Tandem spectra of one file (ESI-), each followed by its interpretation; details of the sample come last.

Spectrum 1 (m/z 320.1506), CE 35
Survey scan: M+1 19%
(55.0418,10) / (58.0296,56) C2H4NO- / (63.0864,10) / (95.8743,11) / (109.0293,21) C6H5O2- / (119.0126,12) / (121.0291,59) C7H5O2- / (146.9606,18) / (154.1235,85) C9H16NO- / (159.1947,11) / (170.9834,10) / (174.9554,17) / (187.1217,12) / (198.1132,100) C10H16NO3- / (320.1501,54) C17H22NO5- (precursor).
Result: Best ion formula, uncertain: C17H22NO5-. (p = 0.70). Elutes at 499 s.

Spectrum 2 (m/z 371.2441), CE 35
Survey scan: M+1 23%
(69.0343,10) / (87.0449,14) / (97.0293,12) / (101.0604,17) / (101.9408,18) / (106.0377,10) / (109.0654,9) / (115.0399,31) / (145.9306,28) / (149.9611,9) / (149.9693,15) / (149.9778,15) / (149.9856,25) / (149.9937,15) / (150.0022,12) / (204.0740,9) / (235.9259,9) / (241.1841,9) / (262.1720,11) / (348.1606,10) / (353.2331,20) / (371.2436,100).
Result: Best ion formula, uncertain: C20H35O6-. Elutes at 523 s.

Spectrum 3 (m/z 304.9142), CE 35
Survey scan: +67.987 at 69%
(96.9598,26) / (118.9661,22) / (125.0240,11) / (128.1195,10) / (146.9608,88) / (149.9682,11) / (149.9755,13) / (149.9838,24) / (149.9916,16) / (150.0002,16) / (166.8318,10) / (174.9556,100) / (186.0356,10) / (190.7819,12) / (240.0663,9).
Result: Likely inorganic or metal-containing ion. (p = 0.80). Elutes at 532 s.

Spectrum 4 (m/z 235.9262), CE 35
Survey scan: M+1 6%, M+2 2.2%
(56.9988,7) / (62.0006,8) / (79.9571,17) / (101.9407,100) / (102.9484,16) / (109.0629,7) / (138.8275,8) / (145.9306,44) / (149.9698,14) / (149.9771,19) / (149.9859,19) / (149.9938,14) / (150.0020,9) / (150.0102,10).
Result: Likely inorganic or metal-containing ion. (p = 0.80). Elutes at 541 s.

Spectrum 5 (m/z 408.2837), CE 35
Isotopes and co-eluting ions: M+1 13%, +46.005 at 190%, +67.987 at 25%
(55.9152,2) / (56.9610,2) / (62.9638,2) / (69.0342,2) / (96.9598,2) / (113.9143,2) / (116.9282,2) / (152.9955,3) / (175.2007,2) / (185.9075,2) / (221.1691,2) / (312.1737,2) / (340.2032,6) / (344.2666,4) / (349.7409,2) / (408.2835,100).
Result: Best ion formula, uncertain: C24H39O5-. The selected precursor is its M+1 isotope peak. Elutes at 567 s.

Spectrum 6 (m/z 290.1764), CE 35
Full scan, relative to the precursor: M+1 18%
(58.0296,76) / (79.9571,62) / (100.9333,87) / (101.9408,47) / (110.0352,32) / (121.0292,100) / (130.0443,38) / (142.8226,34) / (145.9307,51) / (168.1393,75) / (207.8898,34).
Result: Composition C17H24NO3-; not identified further. Some main peaks are unassigned, so the spectrum may be mixed. Elutes at 570 s.

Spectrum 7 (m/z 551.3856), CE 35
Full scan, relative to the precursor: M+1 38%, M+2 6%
(54.9096,4) / (73.0404,100) C2H5N2O- / (78.9588,4) / (101.0604,5) C5H9O2- / (115.0510,73) C4H7N2O2- / (116.1188,4) / (152.9958,8) / (234.2713,4) / (291.2070,6) C17H27N2O2- from *NNC(=O)CCc1cc(C(C)(C)C)c(O)c(C(C)(C)C)c1 / (329.9279,4) / (333.2181,34) C19H29N2O3- from *CC(=O)NNC(=O)CCc1cc(C(C)(C)C)c(O)c(C(C)(C)C)c1 / (340.8332,4) / (359.4254,5) / (408.4375,4) / (452.7603,5) / (551.3849,53) C34H51N2O4- (precursor).
Result: [M-H]- of C34H52N2O4, probably Antioxidant 1024, CC(C)(C)c1cc(CCC(=O)NNC(=O)CCc2cc(C(C)(C)C)c(O)c(C(C)(C)C)c2)cc(C(C)(C)C)c1O. (p = 0.79). Elutes at 647 s.
Possible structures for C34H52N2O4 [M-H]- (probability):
  Antioxidant 1024, CC(C)(C)c1cc(CCC(=O)NNC(=O)CCc2cc(C(C)(C)C)c(O)c(C(C)(C)C)c2)cc(C(C)(C)C)c1O, p=0.79
  CCCCc1cc(CCC(=O)NNC(=O)CCc2cc(CCCC)c(O)c(CCCC)c2)cc(CCCC)c1O, p=0.05
  CC(C)(C)c1c(O)ccc(CCC(=O)NNC(=O)CCc2ccc(O)c(C(C)(C)C)c2C(C)(C)C)c1C(C)(C)C, p=0.03
  not listed, p=0.13

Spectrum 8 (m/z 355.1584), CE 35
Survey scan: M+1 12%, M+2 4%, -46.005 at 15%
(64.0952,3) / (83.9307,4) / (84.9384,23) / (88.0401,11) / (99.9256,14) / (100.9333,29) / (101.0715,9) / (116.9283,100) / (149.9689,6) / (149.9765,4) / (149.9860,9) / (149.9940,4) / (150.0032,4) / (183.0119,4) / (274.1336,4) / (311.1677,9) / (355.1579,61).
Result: Unknown. Elutes at 647 s.

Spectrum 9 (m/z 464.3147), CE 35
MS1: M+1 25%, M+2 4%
(61.9881,3) / (78.9588,100) O3P- / (80.9629,2) / (100.9333,3) / (102.9332,3) / (140.0115,43) C2H7NO4P- / (146.9229,4) / (146.9610,5) / (174.9558,16) / (191.9462,3) / (192.9290,3) / (196.0377,7) C5H11NO5P- / (197.0424,3) / (403.2614,15) C21H40O5P- / (464.3141,93) C23H47NO6P- (precursor).
Result: A weak lead: LPE O-18:1, C23H48NO6P, [M-H]-. A better scan would help confirm this. (p = 0.58). Elutes at 721 s.

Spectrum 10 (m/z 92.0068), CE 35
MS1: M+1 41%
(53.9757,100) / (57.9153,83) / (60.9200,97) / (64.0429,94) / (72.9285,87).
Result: Likely inorganic or metal-containing ion. (p = 0.65). Elutes at 732 s.

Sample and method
Species: Homo sapiens
Instrument: Thermo Fusion Tribrid Orbitrap
Preparation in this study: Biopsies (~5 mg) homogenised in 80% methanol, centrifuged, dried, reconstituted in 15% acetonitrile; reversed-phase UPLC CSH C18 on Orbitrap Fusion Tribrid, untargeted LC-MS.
Sample metadata: treatment: before FMT-AID; material: colon biopsy; clinical group: ulcerative colitis; factor: Pre-FMT; chromatography: Reversed phase; ACQUITY UPLC CSH C18 (100 x 1 mm, 1.7 um)
Dataset: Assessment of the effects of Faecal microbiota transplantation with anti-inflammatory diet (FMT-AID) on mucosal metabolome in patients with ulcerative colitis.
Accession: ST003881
